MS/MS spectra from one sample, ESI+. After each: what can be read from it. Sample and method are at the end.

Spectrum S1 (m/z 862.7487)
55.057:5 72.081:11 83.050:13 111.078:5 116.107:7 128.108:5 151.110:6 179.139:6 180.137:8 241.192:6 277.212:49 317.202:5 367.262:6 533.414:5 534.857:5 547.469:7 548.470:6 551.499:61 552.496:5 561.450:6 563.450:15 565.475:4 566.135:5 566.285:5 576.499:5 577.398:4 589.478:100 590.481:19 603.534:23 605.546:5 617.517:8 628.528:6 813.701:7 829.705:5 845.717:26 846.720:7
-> Tentative composition C53H100NO7+.
Peaks: m/z 180.137 C11H18NO+; m/z 367.262 C25H35O2+; m/z 547.469 C35H63O4+; m/z 548.470 C34H62NO4+; m/z 551.499 C35H67O4+; m/z 552.496 C34H66NO4+; m/z 561.450 C35H61O5+; m/z 576.499 C36H66NO4+; m/z 589.478 C37H65O5+; m/z 603.534 C39H71O4+; m/z 605.546 C39H73O4+; m/z 617.517 C39H69O5+; m/z 813.701 C52H93O6+ loss of CH7NO; m/z 845.717 C53H97O7+ loss of NH3

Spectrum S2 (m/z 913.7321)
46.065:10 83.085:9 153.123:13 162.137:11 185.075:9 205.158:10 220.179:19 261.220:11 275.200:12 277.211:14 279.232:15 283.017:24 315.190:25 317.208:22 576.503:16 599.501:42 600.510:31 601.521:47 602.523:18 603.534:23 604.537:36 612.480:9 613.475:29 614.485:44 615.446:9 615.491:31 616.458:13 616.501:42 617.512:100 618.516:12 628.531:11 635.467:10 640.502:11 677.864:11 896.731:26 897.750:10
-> Small ions: 83.085 C6H11+, 46.065 C2H8N+. Formula: undetermined. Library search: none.

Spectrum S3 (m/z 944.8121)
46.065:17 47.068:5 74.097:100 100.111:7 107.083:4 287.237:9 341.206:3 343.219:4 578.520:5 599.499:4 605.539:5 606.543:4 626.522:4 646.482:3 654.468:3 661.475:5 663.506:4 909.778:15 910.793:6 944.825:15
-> Precursor loses H2O + NH3 to 909.778. Small ions: 100.111 C6H14N+, 74.097 C4H12N+, 46.065 C2H8N+. Formula: undetermined. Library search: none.

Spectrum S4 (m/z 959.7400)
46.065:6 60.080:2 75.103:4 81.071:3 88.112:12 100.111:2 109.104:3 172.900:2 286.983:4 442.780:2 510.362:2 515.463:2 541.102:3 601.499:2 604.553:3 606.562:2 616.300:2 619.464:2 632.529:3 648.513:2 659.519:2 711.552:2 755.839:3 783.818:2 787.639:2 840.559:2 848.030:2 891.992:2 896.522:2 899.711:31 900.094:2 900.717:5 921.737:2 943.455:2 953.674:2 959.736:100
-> Small ions: 100.111 C6H14N+, 88.112 C5H14N+, 81.071 C6H9+, 60.080 C3H10N+, 46.065 C2H8N+. Formula: undetermined. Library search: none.

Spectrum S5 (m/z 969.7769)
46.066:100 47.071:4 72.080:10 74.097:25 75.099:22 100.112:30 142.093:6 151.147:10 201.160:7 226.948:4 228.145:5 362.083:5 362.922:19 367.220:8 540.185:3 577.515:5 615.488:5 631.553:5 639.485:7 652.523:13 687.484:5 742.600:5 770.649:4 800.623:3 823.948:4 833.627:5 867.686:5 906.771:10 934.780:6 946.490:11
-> Small ions: 100.112 C6H14N+, 74.097 C4H12N+, 72.080 C4H10N+, 46.066 C2H8N+. Formula: undetermined. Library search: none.

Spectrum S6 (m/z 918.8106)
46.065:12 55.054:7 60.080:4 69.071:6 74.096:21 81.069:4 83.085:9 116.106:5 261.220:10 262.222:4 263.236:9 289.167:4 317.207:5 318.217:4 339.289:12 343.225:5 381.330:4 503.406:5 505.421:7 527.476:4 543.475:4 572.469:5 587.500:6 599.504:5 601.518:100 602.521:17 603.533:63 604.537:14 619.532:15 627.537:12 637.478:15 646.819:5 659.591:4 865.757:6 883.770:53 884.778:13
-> Tentative composition C57H108NO7+.
Peaks: m/z 55.054 C4H7+; m/z 83.085 C6H11+; m/z 261.220 C18H29O+; m/z 263.236 C18H31O+; m/z 339.289 C21H39O3+; m/z 343.225 C22H31O3+; m/z 503.406 C32H55O4+; m/z 505.421 C32H57O4+; m/z 543.475 C36H63O3+; m/z 587.500 C38H67O4+; m/z 601.518 C39H69O4+; m/z 603.533 C39H71O4+; m/z 619.532 C39H71O5+; m/z 865.757 C57H101O5+ loss of 2 H2O + NH3; m/z 883.770 C57H103O6+ loss of H2O + NH3

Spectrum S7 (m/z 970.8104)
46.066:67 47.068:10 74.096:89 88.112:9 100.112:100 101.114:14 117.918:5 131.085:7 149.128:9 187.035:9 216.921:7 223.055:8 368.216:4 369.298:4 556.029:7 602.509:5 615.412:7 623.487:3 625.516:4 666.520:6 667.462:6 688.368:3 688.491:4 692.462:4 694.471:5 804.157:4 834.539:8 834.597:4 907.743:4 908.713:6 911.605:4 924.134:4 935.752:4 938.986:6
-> Small ions: 100.112 C6H14N+, 88.112 C5H14N+, 74.096 C4H12N+, 46.066 C2H8N+. Formula: undetermined. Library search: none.

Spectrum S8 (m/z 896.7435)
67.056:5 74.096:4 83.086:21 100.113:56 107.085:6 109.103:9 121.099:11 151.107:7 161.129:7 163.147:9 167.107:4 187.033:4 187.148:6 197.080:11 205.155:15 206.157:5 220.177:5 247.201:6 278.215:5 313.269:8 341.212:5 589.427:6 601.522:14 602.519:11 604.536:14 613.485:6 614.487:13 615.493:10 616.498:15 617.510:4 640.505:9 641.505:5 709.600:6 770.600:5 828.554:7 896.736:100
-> Small ions: 107.085 C8H11+, 100.113 C6H14N+, 83.086 C6H11+, 74.096 C4H12N+. Formula: undetermined. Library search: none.

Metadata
Species: Homo sapiens
Mass spectrometer: 6545 Q-TOF LC/MS
Dataset: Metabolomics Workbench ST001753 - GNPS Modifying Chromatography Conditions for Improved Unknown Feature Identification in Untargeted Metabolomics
Tags: GNPS
